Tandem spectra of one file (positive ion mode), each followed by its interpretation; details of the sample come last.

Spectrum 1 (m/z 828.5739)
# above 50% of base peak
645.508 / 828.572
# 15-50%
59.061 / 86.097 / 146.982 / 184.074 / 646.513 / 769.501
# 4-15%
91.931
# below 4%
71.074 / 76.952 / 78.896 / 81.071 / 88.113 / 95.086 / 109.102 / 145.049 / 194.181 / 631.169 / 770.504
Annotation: Precursor loses C3H9N to 769.501. A weak lead: PC 35:1;O2, C43H84NO10P, [M+Na]+. Estimated probability 0.58. Observed at 392 s.

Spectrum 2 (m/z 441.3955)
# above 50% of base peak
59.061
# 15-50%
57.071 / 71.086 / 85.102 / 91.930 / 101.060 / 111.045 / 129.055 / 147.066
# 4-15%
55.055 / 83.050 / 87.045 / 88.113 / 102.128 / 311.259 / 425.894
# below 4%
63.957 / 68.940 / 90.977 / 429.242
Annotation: Ion C27H53O4+, likely [M+H]+ of C27H52O4; structure open. Likely class: Fatty Acyls. Estimated probability 0.90. Observed at 422 s.
Candidates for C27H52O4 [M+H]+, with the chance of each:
0.14 CCCCCCCCCCCCCOC(=O)CCCCC(=O)OCCCCCCCC (in silico)
0.86 something else

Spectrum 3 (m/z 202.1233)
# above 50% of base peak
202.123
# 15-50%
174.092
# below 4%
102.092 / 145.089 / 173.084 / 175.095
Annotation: [M+H]+ of C13H15NO; best candidate, uncertain: 6-ethoxy-2,4-dimethylquinoline, CCOc1ccc2nc(C)cc(C)c2c1. Likely class: Quinolines and derivatives. Estimated probability 0.67. Observed at 430 s.
Candidates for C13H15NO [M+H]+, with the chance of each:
0.67 6-ethoxy-2,4-dimethylquinoline, CCOc1ccc2nc(C)cc(C)c2c1
0.33 something else

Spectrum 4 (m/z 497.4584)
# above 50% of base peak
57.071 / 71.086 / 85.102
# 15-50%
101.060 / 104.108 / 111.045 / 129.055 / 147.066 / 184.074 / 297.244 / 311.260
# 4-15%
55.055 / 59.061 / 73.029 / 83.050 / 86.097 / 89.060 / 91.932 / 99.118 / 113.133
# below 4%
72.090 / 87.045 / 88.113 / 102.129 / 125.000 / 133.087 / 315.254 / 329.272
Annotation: Fragments with one fitting formula: 104.108 C5H14NO+, 85.102 C6H13+, 71.086 C5H11+, 59.061 C2H7N2+, 57.071 C4H9+. Formula: undetermined. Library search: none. Observed at 418 s.

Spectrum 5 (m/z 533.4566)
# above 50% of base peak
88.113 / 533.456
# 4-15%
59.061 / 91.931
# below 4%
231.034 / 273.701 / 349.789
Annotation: Composition C32H62NaO4+; not identified further. This ion alone may not settle the call. Observed at 419 s.

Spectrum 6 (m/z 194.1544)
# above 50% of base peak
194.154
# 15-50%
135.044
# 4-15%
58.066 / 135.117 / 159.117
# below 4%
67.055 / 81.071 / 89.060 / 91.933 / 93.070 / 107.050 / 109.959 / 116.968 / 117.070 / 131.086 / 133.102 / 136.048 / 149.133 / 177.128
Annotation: Precursor loses H2O + NH3 to 159.117. Ion C12H20NO+, likely [M+H]+ of C12H19NO; structure open. Observed at 415 s.

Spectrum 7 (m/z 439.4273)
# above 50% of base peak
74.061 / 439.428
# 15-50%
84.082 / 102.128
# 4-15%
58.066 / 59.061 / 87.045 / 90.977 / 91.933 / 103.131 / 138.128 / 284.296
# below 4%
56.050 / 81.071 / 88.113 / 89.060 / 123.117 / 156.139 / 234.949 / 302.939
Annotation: [M+H]+ of C27H54N2O2; a weak lead is CCCCCCCCCCCCCCCCCC(=O)NC1CC(C)(C)N(O)C(C)(C)C1 or something close to it. Estimated probability 0.57. Observed at 428 s.
Candidates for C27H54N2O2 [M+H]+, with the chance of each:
0.57 CCCCCCCCCCCCCCCCCC(=O)NC1CC(C)(C)N(O)C(C)(C)C1
0.43 something else

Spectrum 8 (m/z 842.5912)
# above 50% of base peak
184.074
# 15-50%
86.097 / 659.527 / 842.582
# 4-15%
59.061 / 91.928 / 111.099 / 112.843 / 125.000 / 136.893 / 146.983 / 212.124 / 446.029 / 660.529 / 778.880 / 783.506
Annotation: Fragments with one fitting formula: 86.097 C5H12N+, 59.061 C2H7N2+. Formula: undetermined. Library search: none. Observed at 410 s.

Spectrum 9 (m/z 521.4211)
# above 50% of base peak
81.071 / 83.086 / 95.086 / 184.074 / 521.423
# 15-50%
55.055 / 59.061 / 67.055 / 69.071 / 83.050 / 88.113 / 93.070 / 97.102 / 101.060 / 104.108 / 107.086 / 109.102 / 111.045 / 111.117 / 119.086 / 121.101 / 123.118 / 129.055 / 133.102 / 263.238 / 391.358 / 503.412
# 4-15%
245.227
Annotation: Precursor loses H2O to 503.412. Fragments with one fitting formula: 97.102 C7H13+, 95.086 C7H11+, 83.086 C6H11+, 81.071 C6H9+, 69.071 C5H9+. Formula: undetermined. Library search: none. Observed at 396 s.

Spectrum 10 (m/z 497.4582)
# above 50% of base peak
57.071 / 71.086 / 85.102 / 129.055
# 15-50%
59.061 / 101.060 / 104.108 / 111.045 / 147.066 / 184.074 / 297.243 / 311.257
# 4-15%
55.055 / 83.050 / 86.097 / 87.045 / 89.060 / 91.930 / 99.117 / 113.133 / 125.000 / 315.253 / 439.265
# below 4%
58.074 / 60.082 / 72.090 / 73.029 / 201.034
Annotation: Fragments with one fitting formula: 104.108 C5H14NO+, 85.102 C6H13+, 71.086 C5H11+, 59.061 C2H7N2+, 57.071 C4H9+. Formula: undetermined. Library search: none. Observed at 391 s.

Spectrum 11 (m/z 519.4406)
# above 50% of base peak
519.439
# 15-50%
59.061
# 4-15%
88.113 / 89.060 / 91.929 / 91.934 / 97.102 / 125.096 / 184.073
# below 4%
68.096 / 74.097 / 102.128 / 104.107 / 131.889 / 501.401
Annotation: Composition C31H60NaO4+; not identified further. This ion alone may not settle the call. Observed at 429 s.

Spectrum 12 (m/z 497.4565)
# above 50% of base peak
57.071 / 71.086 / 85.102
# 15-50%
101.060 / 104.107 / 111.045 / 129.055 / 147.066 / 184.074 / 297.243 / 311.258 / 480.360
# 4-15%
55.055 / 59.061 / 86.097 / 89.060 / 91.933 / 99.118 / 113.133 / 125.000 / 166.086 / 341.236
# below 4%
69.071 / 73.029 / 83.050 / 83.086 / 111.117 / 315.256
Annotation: Fragments with one fitting formula: 104.107 C5H14NO+, 85.102 C6H13+, 71.086 C5H11+, 59.061 C2H7N2+, 57.071 C4H9+. Formula: undetermined. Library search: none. Observed at 409 s.

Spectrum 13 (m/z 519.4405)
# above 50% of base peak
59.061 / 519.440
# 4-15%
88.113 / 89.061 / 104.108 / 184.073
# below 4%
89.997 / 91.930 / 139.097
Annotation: Composition C31H60NaO4+; not identified further. This ion alone may not settle the call. Observed at 421 s.

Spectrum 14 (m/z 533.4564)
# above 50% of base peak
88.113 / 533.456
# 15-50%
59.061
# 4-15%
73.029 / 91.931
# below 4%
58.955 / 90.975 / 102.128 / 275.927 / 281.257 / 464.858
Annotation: Composition C32H62NaO4+; not identified further. This ion alone may not settle the call. Observed at 427 s.

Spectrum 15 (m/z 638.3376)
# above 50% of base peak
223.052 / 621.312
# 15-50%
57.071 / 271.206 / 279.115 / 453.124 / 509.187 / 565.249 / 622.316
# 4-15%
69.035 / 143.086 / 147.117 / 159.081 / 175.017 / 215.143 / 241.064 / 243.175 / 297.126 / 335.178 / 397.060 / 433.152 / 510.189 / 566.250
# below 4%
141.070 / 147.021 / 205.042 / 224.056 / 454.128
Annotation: Precursor loses NH3 to 621.312. [M+NH4]+ of C33H50O7P2; best candidate, uncertain: CC(C)(C)c1ccc(OP2OCC3(CO2)COP(=O)(Oc2ccc(C(C)(C)C)cc2C(C)(C)C)OC3)c(C(C)(C)C)c1. Estimated probability 0.55. Observed at 412 s.
Candidates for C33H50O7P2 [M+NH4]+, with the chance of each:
0.55 CC(C)(C)c1ccc(OP2OCC3(CO2)COP(=O)(Oc2ccc(C(C)(C)C)cc2C(C)(C)C)OC3)c(C(C)(C)C)c1
0.45 something else

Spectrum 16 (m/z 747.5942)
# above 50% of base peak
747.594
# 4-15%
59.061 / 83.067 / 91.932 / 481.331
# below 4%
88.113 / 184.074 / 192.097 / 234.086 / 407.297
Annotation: Ion formula probably C42H84O8P+. This scan alone may not settle the call. Observed at 395 s.

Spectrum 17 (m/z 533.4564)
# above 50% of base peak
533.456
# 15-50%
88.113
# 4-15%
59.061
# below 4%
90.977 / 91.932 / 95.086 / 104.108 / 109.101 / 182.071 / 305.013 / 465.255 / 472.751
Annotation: Composition C32H62NaO4+; not identified further. This ion alone may not settle the call. Observed at 396 s.

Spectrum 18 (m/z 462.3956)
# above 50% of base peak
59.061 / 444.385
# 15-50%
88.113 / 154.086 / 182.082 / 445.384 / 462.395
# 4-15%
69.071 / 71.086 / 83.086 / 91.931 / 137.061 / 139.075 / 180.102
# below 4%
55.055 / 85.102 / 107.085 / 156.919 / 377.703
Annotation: Precursor loses H2O to 444.385. Ion formula probably C29H52NO3+. This scan alone may not settle the call. Estimated probability 0.87. Observed at 430 s.

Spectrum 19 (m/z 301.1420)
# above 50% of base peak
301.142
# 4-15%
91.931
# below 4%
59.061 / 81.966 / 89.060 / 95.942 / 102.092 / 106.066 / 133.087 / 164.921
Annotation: Fragments with one fitting formula: 106.066 C7H8N+, 89.060 C4H9O2+, 59.061 C2H7N2+. Formula: undetermined. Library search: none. Observed at 389 s.

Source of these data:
Source: Homo sapiens
Instrument: Q-Exactive
Preparation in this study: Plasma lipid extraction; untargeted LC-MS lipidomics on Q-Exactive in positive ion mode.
Method: positive mode LC-MS, Q-Exactive
Material: plasma
Clinical group: normal control
Title: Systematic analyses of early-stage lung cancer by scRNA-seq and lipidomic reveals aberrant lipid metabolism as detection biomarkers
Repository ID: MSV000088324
